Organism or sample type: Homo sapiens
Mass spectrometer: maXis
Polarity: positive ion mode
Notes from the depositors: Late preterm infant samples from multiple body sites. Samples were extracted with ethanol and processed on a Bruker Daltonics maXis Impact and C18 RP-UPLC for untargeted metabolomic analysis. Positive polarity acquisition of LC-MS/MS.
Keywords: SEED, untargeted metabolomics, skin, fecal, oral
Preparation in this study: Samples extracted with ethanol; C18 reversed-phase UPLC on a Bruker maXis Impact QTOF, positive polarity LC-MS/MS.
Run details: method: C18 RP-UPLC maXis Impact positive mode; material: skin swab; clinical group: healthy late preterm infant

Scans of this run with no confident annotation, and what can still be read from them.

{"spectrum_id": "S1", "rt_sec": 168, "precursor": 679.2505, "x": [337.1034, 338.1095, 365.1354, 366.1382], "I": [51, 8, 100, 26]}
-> Formula candidates: C29H43O18+ (score 0.08, explains 100%).

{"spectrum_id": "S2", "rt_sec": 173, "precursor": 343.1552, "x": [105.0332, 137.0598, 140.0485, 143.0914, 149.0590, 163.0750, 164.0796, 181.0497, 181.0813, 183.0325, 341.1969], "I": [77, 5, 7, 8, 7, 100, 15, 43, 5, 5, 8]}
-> Assigned ions: 163.0750 C10H11O2+, 105.0332 C7H5O+. Tentatively Di(propylene glycol) dibenzoate, CC(COCC(C)OC(=O)c1ccccc1)OC(=O)c1ccccc1 (C20H22O5, [M+H]+). Likely class: Benzene and substituted derivatives.
Possible structures for C20H22O5 [M+H]+ (probability): Di(propylene glycol) dibenzoate, CC(COCC(C)OC(=O)c1ccccc1)OC(=O)c1ccccc1 58%; 2-(2-benzoyloxypropoxy)propyl benzoate, CC(COC(=O)c1ccccc1)OCC(C)OC(=O)c1ccccc1 11%; 3-(3-benzoyloxypropoxy)propyl benzoate, O=C(OCCCOCCCOC(=O)c1ccccc1)c1ccccc1 10%; 2-(1-benzoyloxypropan-2-yloxy)propyl benzoate, CC(COC(=O)c1ccccc1)OC(C)COC(=O)c1ccccc1 9%; something else 12%

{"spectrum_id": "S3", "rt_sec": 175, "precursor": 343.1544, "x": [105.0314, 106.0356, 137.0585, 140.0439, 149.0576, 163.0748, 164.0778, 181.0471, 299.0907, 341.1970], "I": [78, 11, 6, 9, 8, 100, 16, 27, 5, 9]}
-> Composition C20H23O5+; not identified further. This scan alone may not settle the call. Much of the strong signal is not assigned to this ion.

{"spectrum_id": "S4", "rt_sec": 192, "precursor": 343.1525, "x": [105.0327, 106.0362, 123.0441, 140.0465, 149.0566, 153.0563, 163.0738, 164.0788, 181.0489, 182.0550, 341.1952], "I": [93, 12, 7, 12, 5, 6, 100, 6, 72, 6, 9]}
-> Fragment formulas: 181.0489 C9H9O4+, 163.0738 C10H11O2+, 123.0441 C7H7O2+, 105.0327 C7H5O+. Tentatively Di(propylene glycol) dibenzoate, CC(COCC(C)OC(=O)c1ccccc1)OC(=O)c1ccccc1 (C20H22O5, [M+H]+). Likely class: Benzene and substituted derivatives.
Possible structures for C20H22O5 [M+H]+ (probability): Di(propylene glycol) dibenzoate, CC(COCC(C)OC(=O)c1ccccc1)OC(=O)c1ccccc1 58%; 2-(2-benzoyloxypropoxy)propyl benzoate, CC(COC(=O)c1ccccc1)OCC(C)OC(=O)c1ccccc1 11%; 3-(3-benzoyloxypropoxy)propyl benzoate, O=C(OCCCOCCCOC(=O)c1ccccc1)c1ccccc1 10%; 2-(1-benzoyloxypropan-2-yloxy)propyl benzoate, CC(COC(=O)c1ccccc1)OC(C)COC(=O)c1ccccc1 9%; something else 12%

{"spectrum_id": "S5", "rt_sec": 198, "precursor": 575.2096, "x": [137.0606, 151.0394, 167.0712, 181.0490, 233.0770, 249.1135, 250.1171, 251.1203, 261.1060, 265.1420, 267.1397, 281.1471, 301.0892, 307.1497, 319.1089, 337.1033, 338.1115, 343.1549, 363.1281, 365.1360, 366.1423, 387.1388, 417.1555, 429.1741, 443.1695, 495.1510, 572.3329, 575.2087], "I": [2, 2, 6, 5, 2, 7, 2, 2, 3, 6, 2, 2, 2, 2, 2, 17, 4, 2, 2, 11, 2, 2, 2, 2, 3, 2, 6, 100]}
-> Mass differences fit C5H8O4 to 443.1695. Likely Lyoniside, COc1cc(C2c3c(cc(OC)c(O)c3OC)CC(CO)C2COC2OCC(O)C(O)C2O)cc(OC)c1O or a close isomer (C27H36O12, [M+Na]+). This scan alone may not settle the call.
Possible structures for C27H36O12 [M+Na]+ (probability): Lyoniside, COc1cc(C2c3c(cc(OC)c(O)c3OC)CC(CO)C2COC2OCC(O)C(O)C2O)cc(OC)c1O 35%; something else 65%

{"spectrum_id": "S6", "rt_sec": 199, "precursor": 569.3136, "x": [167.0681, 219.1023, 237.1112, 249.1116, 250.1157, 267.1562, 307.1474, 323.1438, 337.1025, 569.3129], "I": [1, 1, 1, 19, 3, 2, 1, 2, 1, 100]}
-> [M+Na]+ of C24H50O13, probably dodecaethylene glycol, OCCOCCOCCOCCOCCOCCOCCOCCOCCOCCOCCOCCO. Another ion of the same compound would help confirm this.

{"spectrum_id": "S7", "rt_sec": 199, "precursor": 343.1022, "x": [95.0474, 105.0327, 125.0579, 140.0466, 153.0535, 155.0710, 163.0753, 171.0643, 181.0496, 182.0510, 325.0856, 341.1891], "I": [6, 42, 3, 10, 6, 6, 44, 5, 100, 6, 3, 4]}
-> Mass differences fit C6H10O5 to 181.0496. [M+H-H2O]+ of C15H20O10; a weak lead is COc1cc(C(=O)OCC2OC(O)C(O)C(O)C2O)cc(OC)c1O or something close to it. Likely class: Tannins.
Possible structures (probability): COc1cc(C(=O)OCC2OC(O)C(O)C(O)C2O)cc(OC)c1O as [M+H-H2O]+ 53%; Benzoic acid + 1O, 2MeO, O-Hex, COc1cc(C(=O)OC2OC(CO)C(O)C(O)C2O)cc(OC)c1O as [M+H-H2O]+ 9%; COc1cc2cc(OC)c1OC1OC(COC2=O)C(O)C(O)C1O as [M+H]+ 3%; something else 35%

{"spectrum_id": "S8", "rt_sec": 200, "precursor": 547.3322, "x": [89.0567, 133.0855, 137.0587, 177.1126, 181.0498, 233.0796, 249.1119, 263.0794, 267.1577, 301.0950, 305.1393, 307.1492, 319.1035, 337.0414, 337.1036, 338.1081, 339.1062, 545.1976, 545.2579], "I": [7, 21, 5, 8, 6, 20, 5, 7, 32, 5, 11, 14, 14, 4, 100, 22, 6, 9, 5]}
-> Composition C24H51O13+; not identified further. This scan alone may not settle the call. Much of the strong signal is not assigned to this ion.

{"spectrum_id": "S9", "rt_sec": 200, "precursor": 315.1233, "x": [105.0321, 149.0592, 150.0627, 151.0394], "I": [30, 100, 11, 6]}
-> Tentatively Diethylene glycol dibenzoate, O=C(OCCOCCOC(=O)c1ccccc1)c1ccccc1 (C18H18O5, [M+H]+).
Possible structures for C18H18O5 [M+H]+ (probability): Diethylene glycol dibenzoate, O=C(OCCOCCOC(=O)c1ccccc1)c1ccccc1 56%; something else 44%

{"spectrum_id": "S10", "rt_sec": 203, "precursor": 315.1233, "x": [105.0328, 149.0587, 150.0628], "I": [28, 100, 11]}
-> Tentatively Diethylene glycol dibenzoate, O=C(OCCOCCOC(=O)c1ccccc1)c1ccccc1 (C18H18O5, [M+H]+).
Possible structures for C18H18O5 [M+H]+ (probability): Diethylene glycol dibenzoate, O=C(OCCOCCOC(=O)c1ccccc1)c1ccccc1 56%; something else 44%

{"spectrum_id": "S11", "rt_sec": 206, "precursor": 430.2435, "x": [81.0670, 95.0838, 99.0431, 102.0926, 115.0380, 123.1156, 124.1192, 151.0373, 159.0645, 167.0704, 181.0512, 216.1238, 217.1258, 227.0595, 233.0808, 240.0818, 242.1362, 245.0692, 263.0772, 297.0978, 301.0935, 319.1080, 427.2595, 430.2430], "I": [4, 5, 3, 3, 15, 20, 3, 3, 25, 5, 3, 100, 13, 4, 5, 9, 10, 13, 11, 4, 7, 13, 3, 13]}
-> [M+H]+ of C21H35NO8, probably COC(=O)CCC(=O)OCCN1C(C)(C)CC(OC(=O)CCC(=O)OC)CC1(C)C. This scan alone may not settle the call.
Possible structures for C21H35NO8 [M+H]+ (probability): COC(=O)CCC(=O)OCCN1C(C)(C)CC(OC(=O)CCC(=O)OC)CC1(C)C 73%; something else 27%

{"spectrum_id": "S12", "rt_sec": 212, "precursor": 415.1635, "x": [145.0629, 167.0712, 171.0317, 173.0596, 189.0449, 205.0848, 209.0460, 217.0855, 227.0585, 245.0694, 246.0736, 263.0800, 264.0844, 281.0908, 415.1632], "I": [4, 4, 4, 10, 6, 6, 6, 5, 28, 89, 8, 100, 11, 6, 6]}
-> Best ion formula, uncertain: C19H27O10+. May be an in-source fragment. Much of the strong signal is not assigned to this ion.

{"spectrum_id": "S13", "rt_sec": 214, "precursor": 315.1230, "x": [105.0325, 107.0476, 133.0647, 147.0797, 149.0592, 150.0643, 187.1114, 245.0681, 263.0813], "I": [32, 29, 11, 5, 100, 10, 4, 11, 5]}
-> Peaks explained: 187.1114 C13H15O+, 149.0592 C9H9O2+, 147.0797 C10H11O+, 133.0647 C9H9O+, 107.0476 C7H7O+, 105.0325 C7H5O+. [M+H]+ of C18H18O5, probably Diethylene glycol dibenzoate, O=C(OCCOCCOC(=O)c1ccccc1)c1ccccc1. Likely class: Benzene and substituted derivatives.
Possible structures for C18H18O5 [M+H]+ (probability): Diethylene glycol dibenzoate, O=C(OCCOCCOC(=O)c1ccccc1)c1ccccc1 90%; something else 10%

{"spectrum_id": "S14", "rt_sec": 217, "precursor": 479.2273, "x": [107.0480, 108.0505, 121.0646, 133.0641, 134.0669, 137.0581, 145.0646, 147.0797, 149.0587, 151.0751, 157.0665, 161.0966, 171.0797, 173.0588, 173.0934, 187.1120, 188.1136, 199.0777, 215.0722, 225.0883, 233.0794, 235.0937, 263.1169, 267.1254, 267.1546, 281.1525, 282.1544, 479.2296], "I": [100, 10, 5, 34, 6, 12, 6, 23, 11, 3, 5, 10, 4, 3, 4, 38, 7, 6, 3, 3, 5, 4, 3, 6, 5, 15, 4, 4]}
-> Fragment formulas: 187.1120 C13H15O+, 133.0641 C9H9O+, 107.0480 C7H7O+. [M+H]+ of C25H34O9; a weak lead is OCC1OC(OC(CCc2ccc(O)cc2)CC(O)CCc2ccc(O)cc2)C(O)C(O)C1O or something close to it.
Possible structures for C25H34O9 [M+H]+ (probability): OCC1OC(OC(CCc2ccc(O)cc2)CC(O)CCc2ccc(O)cc2)C(O)C(O)C1O 58%; OCC1OC(OC(CCCCc2ccc(O)c(O)c2)CCc2ccc(O)cc2)C(O)C(O)C1O 5%; something else 37%

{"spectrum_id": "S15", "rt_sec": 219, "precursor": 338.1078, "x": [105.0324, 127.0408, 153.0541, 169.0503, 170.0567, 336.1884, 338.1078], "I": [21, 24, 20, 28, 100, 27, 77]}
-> Formula candidates: C12H20NO10+ (score 0.36, explains 85%); C16H20NO5S+ (score 0.10, explains 85%).

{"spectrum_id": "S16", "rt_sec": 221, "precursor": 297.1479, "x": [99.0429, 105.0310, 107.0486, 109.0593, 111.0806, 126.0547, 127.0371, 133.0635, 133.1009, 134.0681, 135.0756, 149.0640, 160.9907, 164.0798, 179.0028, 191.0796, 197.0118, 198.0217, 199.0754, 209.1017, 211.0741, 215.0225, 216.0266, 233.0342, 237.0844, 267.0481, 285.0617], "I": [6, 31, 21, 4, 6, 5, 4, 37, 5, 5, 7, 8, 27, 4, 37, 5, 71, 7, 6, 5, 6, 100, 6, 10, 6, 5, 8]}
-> Composition C19H21O3+; not identified further. This scan alone may not settle the call. Much of the strong signal is not assigned to this ion.

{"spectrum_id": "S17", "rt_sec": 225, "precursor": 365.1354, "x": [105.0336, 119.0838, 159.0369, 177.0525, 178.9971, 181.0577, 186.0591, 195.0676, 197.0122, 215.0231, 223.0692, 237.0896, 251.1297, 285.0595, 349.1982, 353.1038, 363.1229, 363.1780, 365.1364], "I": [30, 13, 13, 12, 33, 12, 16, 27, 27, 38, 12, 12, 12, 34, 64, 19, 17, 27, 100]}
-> Best ion formula, uncertain: C20H22NaO5+. This scan alone may not settle the call.

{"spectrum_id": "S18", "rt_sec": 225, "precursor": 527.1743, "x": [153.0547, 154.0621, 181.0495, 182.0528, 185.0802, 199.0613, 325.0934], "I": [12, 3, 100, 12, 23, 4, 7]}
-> [M+H]+ of C24H30O13; a weak lead is COc1cc(C(=O)OCC2OC(Oc3cc(OC)c(OC)c(OC)c3)C(O)C(O)C2O)cc(OC)c1O or something close to it. Likely class: Tannins.
Possible structures for C24H30O13 [M+H]+ (probability): COc1cc(C(=O)OCC2OC(Oc3cc(OC)c(OC)c(OC)c3)C(O)C(O)C2O)cc(OC)c1O 12%; COc1cc(OC)c(OC2OC(COC(=O)c3cc(OC)c(O)c(OC)c3)C(O)C(O)C2O)c(OC)c1 (in silico) 4%; something else 84%

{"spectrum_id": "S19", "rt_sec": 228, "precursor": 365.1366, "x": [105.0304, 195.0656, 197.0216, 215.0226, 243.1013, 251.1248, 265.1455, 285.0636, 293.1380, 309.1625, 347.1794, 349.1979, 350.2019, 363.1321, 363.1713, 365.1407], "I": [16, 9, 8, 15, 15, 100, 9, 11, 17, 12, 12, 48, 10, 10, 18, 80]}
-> Best ion formula, uncertain: C20H22NaO5+. This scan alone may not settle the call.
